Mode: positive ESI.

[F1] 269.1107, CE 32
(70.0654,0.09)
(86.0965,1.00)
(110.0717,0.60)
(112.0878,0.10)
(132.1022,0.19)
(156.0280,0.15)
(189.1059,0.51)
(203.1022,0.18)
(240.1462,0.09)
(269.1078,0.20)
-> Tentatively aspartylleucine, CC(C)CC(NC(=O)C(N)CC(=O)O)C(=O)O or a related isomer (C10H18N2O5, [M+Na]+). A better scan would help confirm this. Estimated probability 0.55. The spectrum may be mixed. Eluted at 239 s.
Possible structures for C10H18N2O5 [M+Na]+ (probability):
aspartylleucine, CC(C)CC(NC(=O)C(N)CC(=O)O)C(=O)O, p=0.14
Ile-Asp, CCC(C)C(N)C(=O)NC(CC(=O)O)C(=O)O, p=0.09
Leu-Asp, CC(C)CC(N)C(=O)NC(CC(=O)O)C(=O)O, p=0.05
Asp-Ile, CCC(C)C(NC(=O)C(N)CC(=O)O)C(=O)O, p=0.05
other, p=0.67
Peaks:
m/z 269.1078 C10H18N2NaO5+ (precursor)
m/z 203.1022 C8H15N2O4+ loss of C2H3NaO
m/z 132.1022 C6H14NO2+ loss of C4H4NNaO3
m/z 86.0965 C5H12N+ loss of C5H6NNaO5
m/z 70.0654 C4H8N+ loss of C6H10NNaO5

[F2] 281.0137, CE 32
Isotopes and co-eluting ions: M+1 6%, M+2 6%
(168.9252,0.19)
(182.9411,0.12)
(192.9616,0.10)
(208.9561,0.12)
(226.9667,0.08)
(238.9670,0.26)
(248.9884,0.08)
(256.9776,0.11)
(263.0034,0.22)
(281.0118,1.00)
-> Likely inorganic or metal-containing ion. Estimated probability 0.80. Eluted at 229 s.

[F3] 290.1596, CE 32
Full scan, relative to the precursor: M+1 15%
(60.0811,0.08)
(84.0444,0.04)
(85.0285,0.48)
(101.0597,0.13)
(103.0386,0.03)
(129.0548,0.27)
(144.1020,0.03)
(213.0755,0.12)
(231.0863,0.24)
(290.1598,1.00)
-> Tentatively the lipid CAR 6:1;O2 (C13H23NO6, [M+H]+). Estimated probability 0.72. Eluted at 220 s.
Peaks:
m/z 290.1598 C13H24NO6+ (precursor)
m/z 231.0863 C10H15O6+ loss of C3H9N
m/z 213.0755 C10H13O5+ loss of C3H11NO
m/z 144.1020 C7H14NO2+ loss of C6H10O4
m/z 129.0548 C6H9O3+ loss of C7H15NO3
m/z 103.0386 C4H7O3+ loss of C9H17NO3
m/z 101.0597 C5H9O2+ loss of C8H15NO4
m/z 85.0285 C4H5O2+
m/z 84.0444 C4H6NO+
m/z 60.0811 C3H10N+

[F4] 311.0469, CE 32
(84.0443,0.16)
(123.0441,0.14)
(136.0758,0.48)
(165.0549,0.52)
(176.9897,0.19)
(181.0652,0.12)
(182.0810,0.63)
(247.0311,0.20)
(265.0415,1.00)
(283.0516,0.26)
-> Precursor loses CH2O2 to 265.0415. Low-mass fragments fit 84.0443 C4H6NO+. Possible markers: 84.0443 (glutamate or glutamine fragment). The spectrum may be mixed. Eluted at 233 s.

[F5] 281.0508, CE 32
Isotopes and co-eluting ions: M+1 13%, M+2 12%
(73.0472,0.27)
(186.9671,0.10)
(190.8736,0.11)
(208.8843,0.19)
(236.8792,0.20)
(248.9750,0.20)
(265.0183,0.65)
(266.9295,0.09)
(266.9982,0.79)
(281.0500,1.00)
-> Likely siloxane background ion. Estimated probability 0.95. Eluted at 222 s.

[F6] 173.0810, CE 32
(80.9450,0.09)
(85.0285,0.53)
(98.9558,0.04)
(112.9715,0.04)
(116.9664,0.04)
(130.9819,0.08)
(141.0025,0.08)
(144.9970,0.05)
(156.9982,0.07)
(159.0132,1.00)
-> Composition C8H13O4+; not identified further. A better scan would help confirm this. Some main peaks are unassigned, so the spectrum may be mixed. The spectrum may be mixed. Eluted at 227 s.

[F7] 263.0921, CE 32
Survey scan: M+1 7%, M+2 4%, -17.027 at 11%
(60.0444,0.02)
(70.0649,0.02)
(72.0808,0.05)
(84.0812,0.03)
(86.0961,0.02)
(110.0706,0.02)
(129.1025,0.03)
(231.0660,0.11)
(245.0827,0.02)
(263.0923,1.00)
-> Precursor loses H2O to 245.0827, CH4O to 231.0660. Low-mass fragments fit 129.1025 C6H13N2O+, 86.0961 C5H12N+, 84.0812 C5H10N+, 72.0808 C4H10N+, 70.0649 C4H8N+, 60.0444 C2H6NO+. Possible markers: 86.0961 (leucine or isoleucine immonium), 84.0812 (lysine or pipecolate immonium), 70.0649 (proline immonium). Eluted at 229 s.

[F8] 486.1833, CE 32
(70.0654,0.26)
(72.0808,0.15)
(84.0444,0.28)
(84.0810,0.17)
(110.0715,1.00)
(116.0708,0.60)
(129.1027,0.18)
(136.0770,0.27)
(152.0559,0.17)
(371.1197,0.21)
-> Low-mass fragments fit 129.1027 C6H13N2O+, 116.0708 C5H10NO2+, 110.0715 C5H8N3+, 84.0810 C5H10N+, 84.0444 C4H6NO+, 72.0808 C4H10N+, 70.0654 C4H8N+. Possible markers: 110.0715 (histidine immonium), 84.0810 (lysine or pipecolate immonium), 84.0444 (glutamate or glutamine fragment). Tentative formulas, best first: C19H28N5O10+ (94% of fragment height). The spectrum may be mixed. Eluted at 236 s.

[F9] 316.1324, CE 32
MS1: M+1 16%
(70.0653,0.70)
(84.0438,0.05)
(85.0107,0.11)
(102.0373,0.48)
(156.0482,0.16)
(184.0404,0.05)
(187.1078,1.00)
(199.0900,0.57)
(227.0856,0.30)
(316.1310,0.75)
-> Tentative formulas, best first: C13H22N3O4S+ (85% of fragment height). The first would be C13H21N3O4S as [M+H]+. Assuming C13H22N3O4S+: fragment formulas: 227.0856 C10H15N2O2S+, 199.0900 C9H15N2OS+, 187.1078 C8H15N2O3+, 156.0482 C7H10NOS+, 102.0373 C4H8NS+, 85.0107 C4H5S+, 84.0438 C4H6NO+, 70.0653 C4H8N+. Eluted at 222 s.

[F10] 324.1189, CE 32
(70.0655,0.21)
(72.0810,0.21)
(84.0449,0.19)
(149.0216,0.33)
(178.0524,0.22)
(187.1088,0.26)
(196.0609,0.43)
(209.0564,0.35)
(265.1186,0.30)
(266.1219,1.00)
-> C14H18N3O6+; most likely C14H17N3O6 as [M+H]+. No structure assigned. A better scan would help confirm this. Estimated probability 0.77. Eluted at 226 s.
Peaks:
m/z 265.1186 C13H17N2O4+ loss of CHNO2
m/z 209.0564 C9H9N2O4+ loss of C5H9NO2
m/z 196.0609 C9H10NO4+ loss of C5H8N2O2
m/z 187.1088 C8H15N2O3+ loss of C6H3NO3
m/z 84.0449 C4H6NO+
m/z 72.0810 C4H10N+
m/z 70.0655 C4H8N+

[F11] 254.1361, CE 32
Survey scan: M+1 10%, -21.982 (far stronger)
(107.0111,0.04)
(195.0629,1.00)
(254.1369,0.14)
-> Tentatively the lipid CAR 4:0 (C11H21NO4, [M+Na]+). Estimated probability 0.51. Eluted at 226 s.
Peaks:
m/z 254.1369 C11H21NNaO4+ (precursor)
m/z 195.0629 C8H12NaO4+ loss of C3H9N

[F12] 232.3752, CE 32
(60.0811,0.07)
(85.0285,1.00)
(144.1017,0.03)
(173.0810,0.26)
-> No annotation. The spectrum may be mixed. Eluted at 219 s.

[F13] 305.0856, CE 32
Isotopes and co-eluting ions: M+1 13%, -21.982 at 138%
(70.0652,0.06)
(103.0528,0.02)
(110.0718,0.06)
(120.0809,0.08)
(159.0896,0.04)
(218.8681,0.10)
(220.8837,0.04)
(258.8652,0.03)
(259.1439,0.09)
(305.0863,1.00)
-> C11H14N4NaO5+; most likely C11H14N4O5 as [M+Na]+. No structure assigned. This ion alone may not settle the call. Estimated probability 0.86. Eluted at 238 s.
Peaks:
m/z 305.0863 C11H14N4NaO5+ (precursor)
m/z 159.0896 C8H12N2Na+ loss of C3H2N2O5
m/z 120.0809 C8H10N+ loss of C3H4N3NaO5
m/z 110.0718 C5H8N3+ loss of C6H6NNaO5
m/z 70.0652 C4H8N+

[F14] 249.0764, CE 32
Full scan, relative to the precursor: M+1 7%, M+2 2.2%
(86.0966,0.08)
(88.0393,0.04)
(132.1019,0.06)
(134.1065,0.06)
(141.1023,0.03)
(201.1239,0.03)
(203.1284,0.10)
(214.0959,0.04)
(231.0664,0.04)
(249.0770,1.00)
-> Precursor loses H2O to 231.0664. Low-mass fragments fit 141.1023 C7H13N2O+, 132.1019 C6H14NO2+, 88.0393 C3H6NO2+, 86.0966 C5H12N+. Possible markers: 86.0966 (leucine or isoleucine immonium). Eluted at 236 s.

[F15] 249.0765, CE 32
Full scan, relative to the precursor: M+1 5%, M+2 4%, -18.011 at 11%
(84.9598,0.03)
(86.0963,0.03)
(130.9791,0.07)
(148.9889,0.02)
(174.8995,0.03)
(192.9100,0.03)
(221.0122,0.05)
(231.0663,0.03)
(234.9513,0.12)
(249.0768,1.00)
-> Precursor loses H2O to 231.0663. Low-mass fragments fit 86.0963 C5H12N+. Possible markers: 86.0963 (leucine or isoleucine immonium). Eluted at 241 s.

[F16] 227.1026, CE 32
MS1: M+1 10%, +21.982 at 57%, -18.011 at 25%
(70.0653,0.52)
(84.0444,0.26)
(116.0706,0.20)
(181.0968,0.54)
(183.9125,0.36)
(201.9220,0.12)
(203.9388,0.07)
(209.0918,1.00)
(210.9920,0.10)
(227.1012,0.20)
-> Tentatively PyroGlu-Pro, O=C1CCC(C(=O)N2CCCC2C(=O)O)N1 or a related isomer (C10H14N2O4, [M+H]+). Likely class: Carboxylic acids and derivatives. A better scan would help confirm this. Estimated probability 0.54. Eluted at 240 s.
Possible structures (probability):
PyroGlu-Pro, O=C1CCC(C(=O)N2CCCC2C(=O)O)N1 as [M+H]+, p=0.54
Glu-Pro, NC(CCC(=O)O)C(=O)N1CCCC1C(=O)O as [M+H-H2O]+, p=0.06
other, p=0.40
Peaks:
m/z 227.1012 C10H15N2O4+ (precursor)
m/z 209.0918 C10H13N2O3+ loss of H2O
m/z 181.0968 C9H13N2O2+ loss of CH2O2
m/z 116.0706 C5H10NO2+ loss of C5H5NO2
m/z 84.0444 C4H6NO+ loss of C6H9NO3
m/z 70.0653 C4H8N+ loss of C6H7NO4

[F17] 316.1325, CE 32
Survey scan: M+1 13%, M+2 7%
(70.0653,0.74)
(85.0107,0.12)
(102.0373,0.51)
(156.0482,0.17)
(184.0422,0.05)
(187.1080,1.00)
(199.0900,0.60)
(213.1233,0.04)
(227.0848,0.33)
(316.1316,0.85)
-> Tentative formulas, best first: C13H22N3O4S+ (90% of fragment height). The first would be C13H21N3O4S as [M+H]+. Assuming C13H22N3O4S+: assigned ions: 227.0848 C10H15N2O2S+, 199.0900 C9H15N2OS+, 187.1080 C8H15N2O3+, 184.0422 C8H10NO2S+, 156.0482 C7H10NOS+, 102.0373 C4H8NS+, 85.0107 C4H5S+, 70.0653 C4H8N+. Eluted at 230 s.

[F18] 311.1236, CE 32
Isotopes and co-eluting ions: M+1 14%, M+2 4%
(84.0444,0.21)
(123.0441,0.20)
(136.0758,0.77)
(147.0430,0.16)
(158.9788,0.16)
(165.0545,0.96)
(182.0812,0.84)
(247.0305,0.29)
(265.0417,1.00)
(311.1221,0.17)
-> [M+H]+ of C14H18N2O6, probably Glutamyltyrosine, NC(CCC(=O)NC(Cc1ccc(O)cc1)C(=O)O)C(=O)O. Likely class: Carboxylic acids and derivatives. Estimated probability 0.85. Eluted at 230 s.
Possible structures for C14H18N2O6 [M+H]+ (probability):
Glutamyltyrosine, NC(CCC(=O)NC(Cc1ccc(O)cc1)C(=O)O)C(=O)O, p=0.85
other, p=0.15
Peaks:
m/z 311.1221 C14H19N2O6+ (precursor)
m/z 182.0812 C9H12NO3+ (piece *NC(Cc1ccc(O)cc1)C(=O)O)
m/z 165.0545 C9H9O3+ (piece *C(Cc1ccc(O)cc1)C(=O)O)
m/z 136.0758 C8H10NO+ tyrosine immonium
m/z 123.0441 C7H7O2+ loss of C7H12N2O4
m/z 84.0444 C4H6NO+

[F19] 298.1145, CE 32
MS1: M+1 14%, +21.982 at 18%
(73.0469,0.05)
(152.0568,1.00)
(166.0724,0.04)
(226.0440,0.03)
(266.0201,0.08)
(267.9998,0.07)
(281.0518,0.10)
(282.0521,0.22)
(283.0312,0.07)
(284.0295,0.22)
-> Best ion formula, uncertain: C11H16N5O5+. Estimated probability 0.64. Eluted at 221 s.
Peaks:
m/z 152.0568 C5H6N5O+ loss of C6H10O4

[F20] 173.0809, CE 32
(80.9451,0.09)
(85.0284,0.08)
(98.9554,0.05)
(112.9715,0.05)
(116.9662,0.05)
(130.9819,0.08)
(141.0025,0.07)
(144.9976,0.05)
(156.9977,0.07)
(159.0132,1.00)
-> Composition C8H13O4+; not identified further. A better scan would help confirm this. Some main peaks are unassigned, so the spectrum may be mixed. The spectrum may be mixed. Eluted at 223 s.

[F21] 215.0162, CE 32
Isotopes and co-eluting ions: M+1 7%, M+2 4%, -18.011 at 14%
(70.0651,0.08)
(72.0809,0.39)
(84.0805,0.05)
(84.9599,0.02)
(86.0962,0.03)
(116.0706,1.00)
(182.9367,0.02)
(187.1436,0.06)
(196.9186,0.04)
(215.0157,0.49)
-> Best ion formula, uncertain: C6H8NaO7+. Some main peaks are unassigned, so the spectrum may be mixed. Eluted at 222 s.

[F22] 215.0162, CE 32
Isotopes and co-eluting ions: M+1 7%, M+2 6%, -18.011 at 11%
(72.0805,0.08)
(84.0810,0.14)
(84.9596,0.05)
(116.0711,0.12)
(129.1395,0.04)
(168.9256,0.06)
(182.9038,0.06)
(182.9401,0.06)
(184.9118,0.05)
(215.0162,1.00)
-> Unassigned. Eluted at 232 s.

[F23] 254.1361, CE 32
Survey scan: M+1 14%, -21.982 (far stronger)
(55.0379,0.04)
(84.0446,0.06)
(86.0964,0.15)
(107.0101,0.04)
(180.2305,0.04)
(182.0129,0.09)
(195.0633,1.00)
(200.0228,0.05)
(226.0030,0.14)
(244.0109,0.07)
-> Best ion formula, uncertain: C11H21NNaO4+. Estimated probability 0.58. Eluted at 221 s.
Peaks:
m/z 195.0633 C8H12NaO4+ loss of C3H9N
m/z 107.0101 C4H4NaO2+ loss of C7H17NO2
m/z 86.0964 C5H12N+ loss of C6H9NaO4
m/z 84.0446 C4H6NO+ loss of C7H15NaO3

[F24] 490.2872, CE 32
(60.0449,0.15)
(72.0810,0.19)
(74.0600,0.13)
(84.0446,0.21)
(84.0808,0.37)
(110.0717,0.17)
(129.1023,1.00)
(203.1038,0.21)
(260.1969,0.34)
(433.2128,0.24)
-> Low-mass fragments fit 129.1023 C6H13N2O+, 110.0717 C5H8N3+, 84.0808 C5H10N+, 84.0446 C4H6NO+, 74.0600 C3H8NO+, 72.0810 C4H10N+, 60.0449 C2H6NO+. Possible markers: 110.0717 (histidine immonium), 84.0808 (lysine or pipecolate immonium), 84.0446 (glutamate or glutamine fragment). The spectrum may be mixed. Eluted at 239 s.

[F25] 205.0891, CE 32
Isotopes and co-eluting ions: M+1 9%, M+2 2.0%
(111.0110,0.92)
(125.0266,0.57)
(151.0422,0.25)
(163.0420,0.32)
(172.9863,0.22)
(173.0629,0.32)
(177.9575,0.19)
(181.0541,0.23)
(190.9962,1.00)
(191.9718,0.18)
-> Precursor loses CH4O to 173.0629, C3H6 to 163.0420. Eluted at 233 s.

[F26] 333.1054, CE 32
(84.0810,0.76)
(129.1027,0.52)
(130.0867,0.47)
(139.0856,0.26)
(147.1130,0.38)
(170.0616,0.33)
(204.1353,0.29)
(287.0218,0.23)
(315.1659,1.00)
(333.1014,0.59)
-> Low-mass fragments fit 147.1130 C6H15N2O2+, 130.0867 C6H12NO2+, 129.1027 C6H13N2O+, 84.0810 C5H10N+. Possible markers: 84.0810 (lysine or pipecolate immonium). Eluted at 230 s.

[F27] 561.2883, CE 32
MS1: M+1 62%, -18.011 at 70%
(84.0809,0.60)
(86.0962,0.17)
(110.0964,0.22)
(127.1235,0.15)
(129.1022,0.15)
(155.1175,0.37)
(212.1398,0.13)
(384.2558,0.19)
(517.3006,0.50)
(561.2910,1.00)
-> Low-mass fragments fit 129.1022 C6H13N2O+, 127.1235 C7H15N2+, 110.0964 C7H12N+, 86.0962 C5H12N+, 84.0809 C5H10N+. Possible markers: 86.0962 (leucine or isoleucine immonium), 84.0809 (lysine or pipecolate immonium). Eluted at 228 s.

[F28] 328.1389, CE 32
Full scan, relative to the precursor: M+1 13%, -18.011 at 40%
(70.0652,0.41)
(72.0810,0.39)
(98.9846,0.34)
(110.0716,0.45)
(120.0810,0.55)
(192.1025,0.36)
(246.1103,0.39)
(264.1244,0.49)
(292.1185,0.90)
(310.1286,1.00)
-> Tentatively O=CC(NC(Cc1ccccc1)C(=O)O)C(O)C(O)C(O)CO or a related isomer (C15H21NO7, [M+H]+). Estimated probability 0.57. Eluted at 224 s.
Possible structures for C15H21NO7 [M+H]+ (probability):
O=CC(NC(Cc1ccccc1)C(=O)O)C(O)C(O)C(O)CO, p=0.19
2-amino-5,6,7,8,9-pentahydroxy-1-phenylnonane-3,4-dione, NC(Cc1ccccc1)C(=O)C(=O)C(O)C(O)C(O)C(O)CO, p=0.07
NC(Cc1ccccc1)C(=O)OCC(O)C(O)C(O)C(O)C=O, p=0.07
NC(Cc1ccccc1)C(=O)OC(C=O)C(O)C(O)C(O)CO, p=0.05
NC(Cc1ccccc1)C(=O)OCC1OC(O)C(O)C(O)C1O, p=0.04
other, p=0.58
Peaks:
m/z 310.1286 C15H20NO6+ loss of H2O
m/z 292.1185 C15H18NO5+ loss of 2 H2O
m/z 192.1025 C11H14NO2+ loss of C4H8O5
m/z 120.0810 C8H10N+
m/z 72.0810 C4H10N+
m/z 70.0652 C4H8N+

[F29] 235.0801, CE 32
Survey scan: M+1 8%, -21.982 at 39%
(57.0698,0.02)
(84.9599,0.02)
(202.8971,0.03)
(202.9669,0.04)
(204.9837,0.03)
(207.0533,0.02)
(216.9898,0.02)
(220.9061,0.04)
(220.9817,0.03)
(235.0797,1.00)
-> Composition C8H12N4NaO3+; not identified further. This ion alone may not settle the call. Eluted at 239 s.

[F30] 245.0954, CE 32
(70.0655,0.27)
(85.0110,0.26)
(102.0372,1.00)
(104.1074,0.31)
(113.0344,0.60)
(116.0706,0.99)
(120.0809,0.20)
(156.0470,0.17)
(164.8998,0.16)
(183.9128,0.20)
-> Tentative formulas, best first: C10H17N2O3S+ (59% of fragment height). The first would be C10H16N2O3S as [M+H]+. Assuming C10H17N2O3S+: fragments: 156.0470 C7H10NOS+, 120.0809 C8H10N+, 116.0706 C5H10NO2+, 113.0344 C4H5N2O2+, 104.1074 C5H14NO+, 102.0372 C4H8NS+, 85.0110 C4H5S+, 70.0655 C4H8N+. Eluted at 225 s.

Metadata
Organism: Homo sapiens
Acquired on: Thermo Q Exactive HF-X Orbitrap
Study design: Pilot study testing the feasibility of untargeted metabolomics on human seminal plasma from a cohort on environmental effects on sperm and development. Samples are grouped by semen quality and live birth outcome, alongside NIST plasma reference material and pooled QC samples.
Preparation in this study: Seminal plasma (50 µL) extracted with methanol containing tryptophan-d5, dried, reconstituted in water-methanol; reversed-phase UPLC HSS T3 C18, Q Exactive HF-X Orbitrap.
Clinical group: normal semen quality
Birth outcome: Live birth
Material: seminal plasma
Study: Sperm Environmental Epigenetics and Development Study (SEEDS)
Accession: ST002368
